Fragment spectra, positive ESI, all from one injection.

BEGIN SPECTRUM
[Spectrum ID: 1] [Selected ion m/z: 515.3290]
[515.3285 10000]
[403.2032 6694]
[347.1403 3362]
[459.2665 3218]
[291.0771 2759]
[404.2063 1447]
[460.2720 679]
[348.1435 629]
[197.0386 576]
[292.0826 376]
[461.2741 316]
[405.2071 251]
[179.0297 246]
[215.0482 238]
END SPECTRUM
Likely formula C31H47O4P ([M+H]+, ion C31H48O4P+). It comes off at 482 s.
Ranked candidates for C31H47O4P [M+H]+: CC(=O)CP(=O)(Oc1ccc(C(C)(C)C)cc1C(C)(C)C)Oc1ccc(C(C)(C)C)cc1C(C)(C)C (in silico), p=6%; CC(C)(C)c1cc2c(c(C(C)(C)C)c1)OP(=O)(O)Oc1c(cc(C(C)(C)C)cc1C(C)(C)C)CCC2, p=6%; something else, p=88%
Peak assignments: 291.0771: C15H16O4P+; 347.1403: C19H24O4P+; 403.2032: C23H32O4P+; 459.2665: C27H40O4P+; 515.3285: C31H48O4P+ (precursor)

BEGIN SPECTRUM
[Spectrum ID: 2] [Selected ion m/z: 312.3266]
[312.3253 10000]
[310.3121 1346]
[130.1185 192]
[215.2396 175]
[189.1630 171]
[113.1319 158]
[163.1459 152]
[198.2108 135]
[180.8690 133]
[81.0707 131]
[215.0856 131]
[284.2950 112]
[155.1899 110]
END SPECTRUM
Tentative composition C20H42NO+. It comes off at 484 s.

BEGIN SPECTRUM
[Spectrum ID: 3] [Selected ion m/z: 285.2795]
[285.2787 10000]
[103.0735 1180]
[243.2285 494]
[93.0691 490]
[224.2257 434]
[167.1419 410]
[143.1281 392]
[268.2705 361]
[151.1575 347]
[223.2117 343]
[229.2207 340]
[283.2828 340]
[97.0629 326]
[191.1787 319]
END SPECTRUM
Tentative composition C18H37O2+. It comes off at 484 s.

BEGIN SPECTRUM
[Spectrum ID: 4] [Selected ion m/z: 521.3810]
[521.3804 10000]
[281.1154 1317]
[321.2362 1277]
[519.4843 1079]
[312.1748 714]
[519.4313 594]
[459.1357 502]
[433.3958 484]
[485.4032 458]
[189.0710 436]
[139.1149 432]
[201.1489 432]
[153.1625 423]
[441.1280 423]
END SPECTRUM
Mass differences fit HCl to 485.4032. Small ions: 153.1625 C11H21+. Formula: undetermined. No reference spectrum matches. It comes off at 484 s.

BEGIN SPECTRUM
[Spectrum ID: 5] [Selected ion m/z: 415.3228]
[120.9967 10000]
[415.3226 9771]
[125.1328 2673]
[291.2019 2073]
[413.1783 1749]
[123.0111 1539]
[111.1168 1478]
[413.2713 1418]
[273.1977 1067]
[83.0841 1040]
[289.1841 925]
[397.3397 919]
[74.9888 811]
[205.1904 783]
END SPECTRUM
Tentative composition C27H43O3+. A better scan would help confirm this. Much of the strong signal is not assigned to this ion. It comes off at 485 s.

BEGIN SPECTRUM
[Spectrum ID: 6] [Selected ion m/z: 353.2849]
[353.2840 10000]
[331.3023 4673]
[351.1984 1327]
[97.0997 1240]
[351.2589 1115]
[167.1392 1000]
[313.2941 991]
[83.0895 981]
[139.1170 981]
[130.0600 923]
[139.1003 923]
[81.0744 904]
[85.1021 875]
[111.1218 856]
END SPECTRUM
Small ions: 85.1021 C6H13+. Formula: undetermined. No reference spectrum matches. It comes off at 486 s.

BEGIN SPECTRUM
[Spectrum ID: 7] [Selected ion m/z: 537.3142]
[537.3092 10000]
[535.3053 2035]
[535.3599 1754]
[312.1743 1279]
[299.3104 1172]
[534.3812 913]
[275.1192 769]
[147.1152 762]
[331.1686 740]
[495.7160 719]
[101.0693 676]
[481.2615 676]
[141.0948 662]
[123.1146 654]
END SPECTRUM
Tentative composition C31H47NaO4P+. This ion alone may not settle the call. It comes off at 486 s.

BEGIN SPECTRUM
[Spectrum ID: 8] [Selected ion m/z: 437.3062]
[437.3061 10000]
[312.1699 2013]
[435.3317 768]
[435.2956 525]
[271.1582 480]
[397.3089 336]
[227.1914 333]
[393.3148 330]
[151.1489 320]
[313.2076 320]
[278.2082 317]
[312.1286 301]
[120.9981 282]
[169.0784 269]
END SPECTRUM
Tentative composition C29H41O3+. It comes off at 486 s.

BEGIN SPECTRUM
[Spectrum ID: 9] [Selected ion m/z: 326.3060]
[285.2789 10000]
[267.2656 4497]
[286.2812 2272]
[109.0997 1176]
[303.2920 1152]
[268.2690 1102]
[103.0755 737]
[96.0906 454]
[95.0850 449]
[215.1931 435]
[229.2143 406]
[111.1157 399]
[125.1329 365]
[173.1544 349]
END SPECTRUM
Composition C20H40NO2+; not identified further. It comes off at 487 s.

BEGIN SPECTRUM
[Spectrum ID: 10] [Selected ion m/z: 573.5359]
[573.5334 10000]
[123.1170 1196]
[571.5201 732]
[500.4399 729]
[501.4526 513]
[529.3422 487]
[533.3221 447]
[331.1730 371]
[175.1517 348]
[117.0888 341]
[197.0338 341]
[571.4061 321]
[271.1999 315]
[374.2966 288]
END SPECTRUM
Small ions: 123.1170 C9H15+. Formula: undetermined. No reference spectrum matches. It comes off at 489 s.

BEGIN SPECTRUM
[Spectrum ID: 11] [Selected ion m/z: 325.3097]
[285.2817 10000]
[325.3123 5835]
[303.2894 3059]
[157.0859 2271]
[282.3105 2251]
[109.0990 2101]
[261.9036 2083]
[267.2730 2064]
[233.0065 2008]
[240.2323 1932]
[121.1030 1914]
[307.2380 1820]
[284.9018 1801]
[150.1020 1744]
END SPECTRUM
Tentative composition C21H41O2+. Much of the strong signal is not assigned to this ion. It comes off at 491 s.

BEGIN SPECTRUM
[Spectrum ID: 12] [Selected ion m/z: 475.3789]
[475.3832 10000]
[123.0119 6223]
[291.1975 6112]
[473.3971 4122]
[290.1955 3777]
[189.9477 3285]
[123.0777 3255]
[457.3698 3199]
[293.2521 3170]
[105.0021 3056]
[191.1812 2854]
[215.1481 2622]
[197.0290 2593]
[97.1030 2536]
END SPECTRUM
Mass differences fit H2O to 457.3698. Formula: undetermined. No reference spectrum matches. It comes off at 491 s.

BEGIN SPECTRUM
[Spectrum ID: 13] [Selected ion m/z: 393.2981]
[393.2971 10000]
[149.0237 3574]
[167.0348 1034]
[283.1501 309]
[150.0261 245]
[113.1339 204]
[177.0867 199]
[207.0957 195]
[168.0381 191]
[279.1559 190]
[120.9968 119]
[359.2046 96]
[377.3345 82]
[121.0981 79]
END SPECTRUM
Tentative composition C24H41O4+. May be an in-source fragment. It comes off at 492 s.
Peak assignments: 149.0237: C8H5O3+; 167.0348: C8H7O4+; 393.2971: C24H41O4+ (precursor)

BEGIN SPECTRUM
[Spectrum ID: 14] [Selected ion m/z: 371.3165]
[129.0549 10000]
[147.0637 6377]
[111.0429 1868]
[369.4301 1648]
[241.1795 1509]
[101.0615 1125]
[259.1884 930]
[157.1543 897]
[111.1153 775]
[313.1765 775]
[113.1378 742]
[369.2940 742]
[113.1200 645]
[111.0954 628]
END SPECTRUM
Composition C22H43O4+; not identified further. A better scan would help confirm this. It comes off at 492 s.
Peak assignments: 111.0429: C6H7O2+; 129.0549: C6H9O3+; 241.1795: C14H25O3+; 259.1884: C14H27O4+

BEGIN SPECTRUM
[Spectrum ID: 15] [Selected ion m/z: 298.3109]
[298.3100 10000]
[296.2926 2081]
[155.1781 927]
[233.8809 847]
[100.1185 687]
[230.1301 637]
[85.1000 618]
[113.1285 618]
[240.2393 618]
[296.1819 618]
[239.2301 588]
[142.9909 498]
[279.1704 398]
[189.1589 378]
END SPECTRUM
Composition C19H40NO+; not identified further. It comes off at 493 s.

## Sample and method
Organism: Homo sapiens
Instrument: maXis
Preparation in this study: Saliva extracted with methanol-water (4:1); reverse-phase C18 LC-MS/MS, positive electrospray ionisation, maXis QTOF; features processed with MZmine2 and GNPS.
Sample metadata: clinical group: healthy, caries free; material: saliva; method: C18 reverse phase, ESI positive, maXis; extract: methanol-water (4:1); dentition stage: Mixed
Data set: Children Saliva
Accession: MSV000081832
